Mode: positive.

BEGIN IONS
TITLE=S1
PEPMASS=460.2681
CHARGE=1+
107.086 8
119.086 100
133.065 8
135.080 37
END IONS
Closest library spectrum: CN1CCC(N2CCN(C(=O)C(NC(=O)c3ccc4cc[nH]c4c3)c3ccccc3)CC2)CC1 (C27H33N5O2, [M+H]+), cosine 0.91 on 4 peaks; too weak to name it. Tentative formulas, best first: C26H38NO6+ (score 0.88, explains 88%). If C26H38NO6+: fragments: 135.080 C9H11O+, 133.065 C9H9O+, 119.086 C9H11+, 107.086 C8H11+. Observed at 9.5 min.

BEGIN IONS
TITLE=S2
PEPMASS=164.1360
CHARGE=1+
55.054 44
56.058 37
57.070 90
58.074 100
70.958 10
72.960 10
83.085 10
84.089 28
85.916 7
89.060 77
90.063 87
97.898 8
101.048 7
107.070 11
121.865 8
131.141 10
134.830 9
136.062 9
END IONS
No confident match or formula. Observed at 9.8 min.

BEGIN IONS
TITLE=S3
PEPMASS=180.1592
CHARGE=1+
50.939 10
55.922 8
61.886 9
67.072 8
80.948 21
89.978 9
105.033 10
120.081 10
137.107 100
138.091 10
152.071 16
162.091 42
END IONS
Unassigned. Observed at 10.0 min.

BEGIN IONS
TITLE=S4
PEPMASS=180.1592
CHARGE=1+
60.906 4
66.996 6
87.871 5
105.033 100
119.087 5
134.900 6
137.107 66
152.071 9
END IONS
Unassigned. Observed at 9.6 min.

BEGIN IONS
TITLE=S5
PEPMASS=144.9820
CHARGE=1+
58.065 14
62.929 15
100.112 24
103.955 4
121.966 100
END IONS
Tentative composition C5H2N2NaS+. The call may need more than this one scan. Some main peaks are unassigned, so the spectrum may be mixed. Observed at 9.8 min.

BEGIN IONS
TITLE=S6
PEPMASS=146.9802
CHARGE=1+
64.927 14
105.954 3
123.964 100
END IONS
Probably not a sample metabolite as such: magnesium adduct ion, MgC2H4N2O2Cl+. Estimated probability 0.69. Observed at 9.8 min.

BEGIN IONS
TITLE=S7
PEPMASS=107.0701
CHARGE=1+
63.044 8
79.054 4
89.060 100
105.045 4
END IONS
[M+H]+ of C4H10O3; a weak lead is Diethylene glycol, OCCOCCO or something close to it. Estimated probability 0.52. Observed at 9.8 min.
Ranked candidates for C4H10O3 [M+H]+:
- Diethylene glycol, OCCOCCO: 0.47
- other: 0.53
Fragment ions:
- 89.060 C4H9O2+ loss of H2O
- 63.044 C2H7O2+ loss of C2H4O

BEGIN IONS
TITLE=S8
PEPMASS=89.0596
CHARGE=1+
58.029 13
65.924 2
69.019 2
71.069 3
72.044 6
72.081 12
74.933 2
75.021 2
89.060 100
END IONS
Tentative composition C4H9O2+. May be an in-source fragment. Observed at 9.7 min.

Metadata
Organism or sample type: Mus musculus
MS platform: Thermo Exactive Plus Orbitrap
Treatment: cystine starvation
Material: bone marrow-derived macrophages
Genotype: wild type
Method: HILIC, positive mode
Time: 9 h
Sample: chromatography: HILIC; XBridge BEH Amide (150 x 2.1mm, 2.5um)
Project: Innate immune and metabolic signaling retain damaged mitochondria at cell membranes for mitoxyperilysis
